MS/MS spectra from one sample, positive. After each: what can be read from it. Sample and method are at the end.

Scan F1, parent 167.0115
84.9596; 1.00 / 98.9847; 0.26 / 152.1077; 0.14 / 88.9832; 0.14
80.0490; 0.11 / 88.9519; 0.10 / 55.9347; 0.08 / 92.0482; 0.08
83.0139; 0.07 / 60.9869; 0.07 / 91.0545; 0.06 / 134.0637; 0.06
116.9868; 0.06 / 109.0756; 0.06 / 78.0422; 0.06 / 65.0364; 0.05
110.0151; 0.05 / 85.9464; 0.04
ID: Formula: undetermined. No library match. tR 11.2 min.

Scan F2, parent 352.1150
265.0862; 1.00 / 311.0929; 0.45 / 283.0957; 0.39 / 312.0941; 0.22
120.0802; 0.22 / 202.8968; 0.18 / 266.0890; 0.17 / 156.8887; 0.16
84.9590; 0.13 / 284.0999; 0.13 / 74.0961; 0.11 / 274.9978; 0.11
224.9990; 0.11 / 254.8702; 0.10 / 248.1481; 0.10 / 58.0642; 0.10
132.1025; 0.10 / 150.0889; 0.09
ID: Ion C20H18NO5+, likely [M+H]+ of C20H17NO5; structure open. (p = 0.80). tR 10.8 min.
Structure candidates for C20H17NO5 [M+H]+, most likely first: COc1ccc(-c2c(C)oc3cc(OCC#N)ccc3c2=O)cc1OC 18%; CCOc1ccccc1Oc1c(C)oc2cc(OCC#N)ccc2c1=O 6%; COc1ccc(OC)c(-c2c(C)c3cc(OCC#N)ccc3oc2=O)c1 5%; not listed 71%
Assigned peaks: 311.0929 C18H15O5+ (loss of C2H3N); 283.0957 C17H15O4+ (loss of C3H3NO); 265.0862 C17H13O3+ (loss of C3H5NO2); 120.0802 C8H10N+; 58.0642 C3H8N+

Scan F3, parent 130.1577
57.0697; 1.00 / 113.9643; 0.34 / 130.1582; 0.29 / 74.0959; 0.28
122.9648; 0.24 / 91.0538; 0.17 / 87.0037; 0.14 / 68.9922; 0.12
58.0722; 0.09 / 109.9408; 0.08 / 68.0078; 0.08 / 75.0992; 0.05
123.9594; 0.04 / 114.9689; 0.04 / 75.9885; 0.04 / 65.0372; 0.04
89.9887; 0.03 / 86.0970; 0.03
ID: Best ion formula, uncertain: C8H20N+. (p = 0.59). tR 11.1 min.
Assigned peaks: 130.1582 precursor; 74.0959 C4H12N+ (loss of C4H8); 57.0697 C4H9+ (loss of C4H11N)

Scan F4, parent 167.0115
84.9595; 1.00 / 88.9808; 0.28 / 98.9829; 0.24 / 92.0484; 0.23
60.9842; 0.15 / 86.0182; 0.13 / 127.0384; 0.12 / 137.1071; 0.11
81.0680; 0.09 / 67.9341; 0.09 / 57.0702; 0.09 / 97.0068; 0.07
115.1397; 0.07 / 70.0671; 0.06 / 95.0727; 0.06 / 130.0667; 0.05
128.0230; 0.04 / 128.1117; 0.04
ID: Formula: undetermined. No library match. tR 11.7 min.

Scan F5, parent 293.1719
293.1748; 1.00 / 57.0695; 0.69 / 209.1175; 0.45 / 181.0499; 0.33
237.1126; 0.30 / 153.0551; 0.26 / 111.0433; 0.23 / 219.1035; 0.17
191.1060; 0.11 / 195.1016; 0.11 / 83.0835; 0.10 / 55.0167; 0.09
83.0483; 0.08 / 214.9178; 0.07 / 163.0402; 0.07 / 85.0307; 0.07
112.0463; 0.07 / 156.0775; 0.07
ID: Precursor loses C4H8 to 237.1126. Candidate ion formulas, none certain: C17H25O4+ (62% of fragment height). Top candidate: [M+H]+ of C17H24O4. Under C17H25O4+: fragments: 237.1126 C13H17O4+, 209.1175 C12H17O3+, 195.1016 C11H15O3+, 191.1060 C12H15O2+, 181.0499 C9H9O4+, 153.0551 C8H9O3+, 111.0433 C6H7O2+, 83.0483 C5H7O+, 57.0695 C4H9+. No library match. tR 11.0 min.

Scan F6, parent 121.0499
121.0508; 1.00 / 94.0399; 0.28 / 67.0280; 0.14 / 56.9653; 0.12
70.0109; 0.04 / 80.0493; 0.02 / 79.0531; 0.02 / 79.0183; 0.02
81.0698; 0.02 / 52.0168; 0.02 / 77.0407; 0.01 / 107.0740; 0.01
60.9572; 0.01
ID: Best ion formula, uncertain: C5H5N4+. This spectrum alone may not be enough to confirm it. tR 11.1 min.

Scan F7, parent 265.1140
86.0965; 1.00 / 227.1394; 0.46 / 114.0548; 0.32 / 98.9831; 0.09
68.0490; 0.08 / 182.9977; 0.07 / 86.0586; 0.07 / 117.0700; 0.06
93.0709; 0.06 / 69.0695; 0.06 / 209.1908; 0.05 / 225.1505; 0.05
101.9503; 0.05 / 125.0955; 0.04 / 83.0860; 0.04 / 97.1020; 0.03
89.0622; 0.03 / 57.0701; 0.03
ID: [M+Na]+ of C11H18N2O4; best candidate, uncertain: UNII-73HDP58ZFK, CC(=O)N(O)CCCCCN1C(=O)CCC1=O. This ion alone may not settle the call. (p = 0.58). tR 10.9 min.
Assigned peaks: 125.0955 C8H13O+; 117.0700 C9H9+; 114.0548 C5H8NO2+; 86.0965 C5H12N+; 83.0860 C6H11+; 69.0695 C5H9+; 68.0490 C4H6N+

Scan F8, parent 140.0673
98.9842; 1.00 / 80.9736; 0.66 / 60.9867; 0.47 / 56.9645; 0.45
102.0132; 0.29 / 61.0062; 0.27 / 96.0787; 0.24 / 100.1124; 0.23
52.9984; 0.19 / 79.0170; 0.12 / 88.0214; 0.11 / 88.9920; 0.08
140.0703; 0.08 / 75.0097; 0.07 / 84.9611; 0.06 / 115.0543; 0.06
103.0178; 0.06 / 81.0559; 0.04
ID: Best ion formula, uncertain: C5H11NNaO2+. This spectrum alone may not be enough to confirm it. Much of the strong signal is not assigned to this ion. tR 11.6 min.

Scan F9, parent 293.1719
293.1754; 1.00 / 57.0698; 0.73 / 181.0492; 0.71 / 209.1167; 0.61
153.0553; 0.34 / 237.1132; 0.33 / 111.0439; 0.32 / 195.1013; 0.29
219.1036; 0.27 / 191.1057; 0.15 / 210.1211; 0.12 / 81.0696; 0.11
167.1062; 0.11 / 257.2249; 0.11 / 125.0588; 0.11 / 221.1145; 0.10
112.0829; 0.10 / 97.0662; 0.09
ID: Best ion formula, uncertain: C17H25O4+. This scan alone may not settle the call. (p = 0.81). tR 11.6 min.
Assigned peaks: 293.1754 precursor; 237.1132 C13H17O4+ (loss of C4H8); 209.1167 C12H17O3+ (loss of C5H8O); 195.1013 C11H15O3+ (loss of C6H10O); 181.0492 C9H9O4+; 167.1062 C10H15O2+; 153.0553 C8H9O3+; 125.0588 C7H9O2+; 111.0439 C6H7O2+; 81.0696 C6H9+; 57.0698 C4H9+

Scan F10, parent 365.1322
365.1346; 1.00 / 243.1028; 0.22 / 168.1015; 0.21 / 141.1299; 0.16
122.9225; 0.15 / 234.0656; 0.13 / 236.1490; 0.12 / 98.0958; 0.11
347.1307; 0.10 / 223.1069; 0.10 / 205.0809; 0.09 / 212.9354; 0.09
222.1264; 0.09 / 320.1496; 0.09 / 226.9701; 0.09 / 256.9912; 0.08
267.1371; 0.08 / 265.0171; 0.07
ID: Best ion formula, uncertain: C20H22NaO5+. This scan alone may not settle the call. tR 10.9 min.

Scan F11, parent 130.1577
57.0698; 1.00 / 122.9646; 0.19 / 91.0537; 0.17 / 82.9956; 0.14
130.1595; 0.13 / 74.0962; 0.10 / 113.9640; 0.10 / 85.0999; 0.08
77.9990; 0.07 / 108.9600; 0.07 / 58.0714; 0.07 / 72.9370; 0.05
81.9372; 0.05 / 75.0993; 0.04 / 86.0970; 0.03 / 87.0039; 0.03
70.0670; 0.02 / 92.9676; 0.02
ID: Best ion formula, uncertain: C8H20N+. (p = 0.59). tR 11.0 min.
Assigned peaks: 130.1595 precursor; 74.0962 C4H12N+ (loss of C4H8); 57.0698 C4H9+ (loss of C4H11N)

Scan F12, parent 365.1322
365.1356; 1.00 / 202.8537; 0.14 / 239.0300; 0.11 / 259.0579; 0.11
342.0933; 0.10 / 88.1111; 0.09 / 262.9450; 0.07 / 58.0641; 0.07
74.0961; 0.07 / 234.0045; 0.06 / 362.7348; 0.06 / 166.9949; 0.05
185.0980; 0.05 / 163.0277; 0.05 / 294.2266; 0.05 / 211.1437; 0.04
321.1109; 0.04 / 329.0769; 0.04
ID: Small ions: 74.0961 C4H12N+. Formula: undetermined. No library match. tR 11.2 min.

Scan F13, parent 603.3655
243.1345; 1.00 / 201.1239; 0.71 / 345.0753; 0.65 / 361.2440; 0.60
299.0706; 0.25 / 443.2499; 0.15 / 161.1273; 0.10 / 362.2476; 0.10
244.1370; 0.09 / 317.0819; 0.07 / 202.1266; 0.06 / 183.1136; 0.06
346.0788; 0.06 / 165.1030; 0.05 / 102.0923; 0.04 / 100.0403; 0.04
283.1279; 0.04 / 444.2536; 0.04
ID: Tentatively CC(=O)NCCCCCN(O)C(=O)CCC(=O)NCCCCCN(O)C(=O)CCC(=O)NCCCCCN(O)C(C)=O or a related isomer (C27H50N6O9, [M+H]+). Class: Fatty Acyls. (p = 0.70). tR 11.5 min.
Structure candidates for C27H50N6O9 [M+H]+, most likely first: CC(=O)NCCCCCN(O)C(=O)CCC(=O)NCCCCCN(O)C(=O)CCC(=O)NCCCCCN(O)C(C)=O 18%; not listed 82%
Assigned peaks: 443.2499 C20H35N4O7+; 361.2440 C16H33N4O5+; 299.0706 C20H11O3+; 201.1239 C9H17N2O3+; 183.1136 C9H15N2O2+; 165.1030 C9H13N2O+; 102.0923 C5H12NO+; 100.0403 C4H6NO2+

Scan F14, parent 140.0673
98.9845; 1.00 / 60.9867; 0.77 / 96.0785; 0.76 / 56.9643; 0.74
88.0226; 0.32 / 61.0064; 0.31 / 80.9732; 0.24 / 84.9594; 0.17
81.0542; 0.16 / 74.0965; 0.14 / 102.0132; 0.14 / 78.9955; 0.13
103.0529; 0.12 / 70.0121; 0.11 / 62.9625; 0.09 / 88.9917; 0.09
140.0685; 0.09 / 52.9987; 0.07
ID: Best ion formula, uncertain: C5H11NNaO2+. This spectrum alone may not be enough to confirm it. Much of the strong signal is not assigned to this ion. tR 11.0 min.

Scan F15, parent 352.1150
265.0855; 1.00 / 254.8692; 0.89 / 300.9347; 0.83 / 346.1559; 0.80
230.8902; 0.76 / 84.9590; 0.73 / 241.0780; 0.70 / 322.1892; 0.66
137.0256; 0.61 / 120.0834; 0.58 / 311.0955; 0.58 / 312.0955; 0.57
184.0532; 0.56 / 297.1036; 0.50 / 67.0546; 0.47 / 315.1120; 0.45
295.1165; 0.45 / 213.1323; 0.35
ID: Best ion formula, uncertain: C20H18NO5+. Much of the strong signal is not assigned to this ion. tR 10.8 min.

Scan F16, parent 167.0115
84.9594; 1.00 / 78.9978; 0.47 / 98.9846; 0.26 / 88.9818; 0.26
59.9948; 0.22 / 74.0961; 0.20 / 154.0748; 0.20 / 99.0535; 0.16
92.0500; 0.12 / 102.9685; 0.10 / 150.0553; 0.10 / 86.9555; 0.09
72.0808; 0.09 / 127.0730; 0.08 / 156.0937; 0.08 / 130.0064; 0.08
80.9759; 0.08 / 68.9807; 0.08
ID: Formula: undetermined. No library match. tR 11.1 min.

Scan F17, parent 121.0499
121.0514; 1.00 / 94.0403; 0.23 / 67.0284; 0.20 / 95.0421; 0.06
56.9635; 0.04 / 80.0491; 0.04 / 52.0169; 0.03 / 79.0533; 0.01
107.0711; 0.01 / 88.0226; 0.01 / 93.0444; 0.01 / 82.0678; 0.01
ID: [M+H]+ of C5H4N4, probably Purine, c1ncc2nc[nH]c2n1. (p = 0.71). tR 11.7 min.
Structure candidates for C5H4N4 [M+H]+, most likely first: Purine, c1ncc2nc[nH]c2n1 71%; 2,4,7,8-tetrazabicyclo[4.2.1]nona-1(8),2,4,6(9)-tetraene, C1=NC=Nc2cc1[nH]n2 3%; not listed 26%
Assigned peaks: 121.0514 precursor; 94.0403 C4H4N3+ (loss of HCN); 67.0284 C3H3N2+ (loss of C2H2N2)

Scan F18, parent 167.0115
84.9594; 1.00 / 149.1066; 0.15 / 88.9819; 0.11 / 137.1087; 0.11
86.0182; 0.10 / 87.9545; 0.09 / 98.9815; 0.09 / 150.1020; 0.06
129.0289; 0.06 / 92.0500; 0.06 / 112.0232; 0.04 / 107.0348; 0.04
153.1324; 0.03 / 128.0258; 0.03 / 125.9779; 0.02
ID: Formula: undetermined. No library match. tR 11.6 min.

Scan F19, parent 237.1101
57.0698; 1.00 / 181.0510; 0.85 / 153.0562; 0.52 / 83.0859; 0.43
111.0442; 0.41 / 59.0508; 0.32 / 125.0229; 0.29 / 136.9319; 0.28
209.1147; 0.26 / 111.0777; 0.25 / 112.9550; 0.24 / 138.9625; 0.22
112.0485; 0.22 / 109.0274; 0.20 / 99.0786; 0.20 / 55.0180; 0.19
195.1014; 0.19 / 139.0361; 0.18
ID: Precursor loses C2H2O to 195.1014. Small ions: 111.0442 C6H7O2+, 83.0859 C6H11+, 57.0698 C4H9+, 55.0180 C3H3O+. Formula: undetermined. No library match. tR 11.4 min.

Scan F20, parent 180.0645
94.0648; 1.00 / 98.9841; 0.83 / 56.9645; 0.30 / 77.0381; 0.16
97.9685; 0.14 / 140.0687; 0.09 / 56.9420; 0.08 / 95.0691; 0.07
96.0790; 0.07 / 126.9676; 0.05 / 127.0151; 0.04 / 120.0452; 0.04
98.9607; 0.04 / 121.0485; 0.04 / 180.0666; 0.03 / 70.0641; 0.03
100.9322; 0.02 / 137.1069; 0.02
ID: Ion C9H10NO3+, likely [M+H]+ of C9H9NO3; structure open. Much of the strong signal is not assigned to this ion. tR 10.9 min.

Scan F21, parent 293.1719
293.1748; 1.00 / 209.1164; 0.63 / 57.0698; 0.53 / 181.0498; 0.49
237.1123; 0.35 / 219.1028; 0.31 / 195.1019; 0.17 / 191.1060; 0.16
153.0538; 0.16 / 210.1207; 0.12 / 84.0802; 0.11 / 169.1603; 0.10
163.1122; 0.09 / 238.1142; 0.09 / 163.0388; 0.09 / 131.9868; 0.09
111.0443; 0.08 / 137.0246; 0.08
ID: Precursor loses C4H8 to 237.1123. Small ions: 111.0443 C6H7O2+, 84.0802 C5H10N+, 57.0698 C4H9+. Often a marker: 84.0802 (lysine or pipecolate immonium); isomers are possible. Formula: undetermined. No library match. tR 11.1 min.

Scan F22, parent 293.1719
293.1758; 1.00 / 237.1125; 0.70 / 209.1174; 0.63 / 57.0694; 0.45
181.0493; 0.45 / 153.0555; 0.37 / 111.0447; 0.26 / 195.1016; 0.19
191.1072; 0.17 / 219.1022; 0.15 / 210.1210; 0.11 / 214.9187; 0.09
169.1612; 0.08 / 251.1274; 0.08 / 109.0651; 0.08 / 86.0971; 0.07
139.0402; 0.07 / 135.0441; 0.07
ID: Precursor loses C3H6 to 251.1274, C4H8 to 237.1125. Small ions: 111.0447 C6H7O2+, 109.0651 C7H9O+, 86.0971 C5H12N+, 57.0694 C4H9+. Formula: undetermined. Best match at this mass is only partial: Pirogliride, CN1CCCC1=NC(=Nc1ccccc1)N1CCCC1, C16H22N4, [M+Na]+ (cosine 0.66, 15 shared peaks). tR 11.1 min.

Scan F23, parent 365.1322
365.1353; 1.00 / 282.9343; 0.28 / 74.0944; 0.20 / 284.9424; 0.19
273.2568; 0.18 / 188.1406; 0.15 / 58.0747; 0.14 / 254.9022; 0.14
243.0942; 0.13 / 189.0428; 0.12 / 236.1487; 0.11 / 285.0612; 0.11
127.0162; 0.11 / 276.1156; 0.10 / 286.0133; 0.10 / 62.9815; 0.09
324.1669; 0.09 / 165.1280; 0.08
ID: Small ions: 165.1280 C11H17O+. Formula: undetermined. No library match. tR 11.2 min.

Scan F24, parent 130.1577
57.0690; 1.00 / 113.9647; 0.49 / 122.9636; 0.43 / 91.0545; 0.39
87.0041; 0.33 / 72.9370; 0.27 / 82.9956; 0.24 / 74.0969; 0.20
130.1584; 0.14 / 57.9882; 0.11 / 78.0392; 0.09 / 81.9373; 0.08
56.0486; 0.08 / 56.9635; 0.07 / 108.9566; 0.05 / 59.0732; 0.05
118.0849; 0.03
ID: Best ion formula, uncertain: C8H20N+. Much of the strong signal is not assigned to this ion. tR 11.4 min.

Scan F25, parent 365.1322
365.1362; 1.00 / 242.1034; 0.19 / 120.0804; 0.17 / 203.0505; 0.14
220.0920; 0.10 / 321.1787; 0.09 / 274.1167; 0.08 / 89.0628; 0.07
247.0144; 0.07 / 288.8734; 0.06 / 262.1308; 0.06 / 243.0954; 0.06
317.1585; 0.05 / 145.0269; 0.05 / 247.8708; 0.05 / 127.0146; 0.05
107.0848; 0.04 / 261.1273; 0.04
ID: Small ions: 120.0804 C8H10N+, 107.0848 C8H11+. Often a marker: 120.0804 (phenylalanine immonium); isomers are possible. Formula: undetermined. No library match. tR 11.6 min.

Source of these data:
Organism or sample type: Streptomyces sp.
Preparation in this study: Extracts of broth and mycelium from cultures in medium A and GYM, some with XAD resin; Agilent 6550 Q-TOF LC-MS; data converted to mzXML.
Extract: XAD resin adsorption
Strain: CBMAI 2043
Material: culture broth
Project: Endophytic Streptomyces sp. CBMAI 2043
